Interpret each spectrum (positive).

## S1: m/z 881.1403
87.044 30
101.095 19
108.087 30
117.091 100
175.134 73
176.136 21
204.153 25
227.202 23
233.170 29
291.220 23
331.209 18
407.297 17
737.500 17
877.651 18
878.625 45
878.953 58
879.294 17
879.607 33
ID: Fragments with one fitting formula: 117.091 C6H13O2+, 87.044 C4H7O2+. RT 559 s.

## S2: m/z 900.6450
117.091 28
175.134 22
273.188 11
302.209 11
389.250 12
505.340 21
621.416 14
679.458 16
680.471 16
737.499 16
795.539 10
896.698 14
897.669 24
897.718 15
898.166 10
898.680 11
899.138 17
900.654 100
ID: No confident match or formula. RT 560 s.

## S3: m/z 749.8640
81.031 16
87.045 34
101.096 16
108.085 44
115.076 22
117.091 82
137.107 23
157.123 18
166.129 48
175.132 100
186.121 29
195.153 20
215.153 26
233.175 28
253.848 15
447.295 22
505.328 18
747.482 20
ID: Fragments with one fitting formula: 137.107 C8H13N2+, 115.076 C6H11O2+, 87.045 C4H7O2+. RT 564 s.

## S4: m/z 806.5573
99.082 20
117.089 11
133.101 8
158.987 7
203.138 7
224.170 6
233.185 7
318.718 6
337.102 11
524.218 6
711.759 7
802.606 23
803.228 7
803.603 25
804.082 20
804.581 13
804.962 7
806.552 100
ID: Fragments with one fitting formula: 133.101 C10H13+. RT 565 s.

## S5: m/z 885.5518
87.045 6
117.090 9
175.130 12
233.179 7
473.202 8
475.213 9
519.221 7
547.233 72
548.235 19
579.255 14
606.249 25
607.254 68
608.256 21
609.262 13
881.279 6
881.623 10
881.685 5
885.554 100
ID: Assigned ions: 607.254 C35H35N4O6+, 547.233 C33H31N4O4+, 519.221 C28H31N4O6+, 473.202 C35H25N2+, 117.090 C6H13O2+, 87.045 C4H7O2+. Ion C55H73N4O6+, likely [M+H]+ of C55H72N4O6; structure open. Class: Tetrapyrroles and derivatives. Estimated probability 0.84. RT 568 s.
Ranked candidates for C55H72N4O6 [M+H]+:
C=CC1=C(C)C2=NC1=CC1=NC(=C(CC)C1=CO)C=c1[nH]c3c(c1C)C(=O)C(C(=O)OC)C=3C1=NC(=C2)C(C)C1CCC(=O)OCC=C(C)CCCC(C)CCCC(C)CCCC(C)C 0.30
C=CC1=C(C)C2=NC1=CC1=NC(=CC3=NC4=C(C5=NC(=C2)C(C)C5CCC(=O)OCC=C(C)CCCC(C)CCCC(C)CCCC(C)C)C(O)(C(=O)OC)C(=O)C4=C3C)C(CC)=C1C 0.07
C=CC1=C2C=C3N=C(C=c4[nH]c5c(c4C)C(=O)C(C(=O)OC)C=5C4=NC(=CC(=N2)C1=CO)C(C)C4CCC(=O)OCC=C(C)CCCC(C)CCCC(C)CCCC(C)C)C(CC)=C3C 0.04
none of these 0.59

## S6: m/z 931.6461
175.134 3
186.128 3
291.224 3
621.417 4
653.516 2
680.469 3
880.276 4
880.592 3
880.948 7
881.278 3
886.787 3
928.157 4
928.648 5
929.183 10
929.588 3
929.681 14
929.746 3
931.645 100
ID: Not annotated. RT 569 s.

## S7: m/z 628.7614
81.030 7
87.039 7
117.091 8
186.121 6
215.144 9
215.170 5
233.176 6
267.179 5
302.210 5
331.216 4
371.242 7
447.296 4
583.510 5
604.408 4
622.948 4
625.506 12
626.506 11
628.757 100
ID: Reads as inorganic or metal-containing ion. This scan alone may not settle the call. Estimated probability 0.78. RT 570 s.

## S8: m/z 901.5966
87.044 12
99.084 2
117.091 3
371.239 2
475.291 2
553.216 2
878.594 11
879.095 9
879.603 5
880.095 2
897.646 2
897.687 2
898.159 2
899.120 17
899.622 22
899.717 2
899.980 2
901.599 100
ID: Fragments with one fitting formula: 117.091 C6H13O2+, 87.044 C4H7O2+. RT 571 s.

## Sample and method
Source: Homo sapiens
Instrument: maXis
Study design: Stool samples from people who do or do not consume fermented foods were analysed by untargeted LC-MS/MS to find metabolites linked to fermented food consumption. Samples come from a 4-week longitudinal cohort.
Material: feces
Title: Danone fermentation study
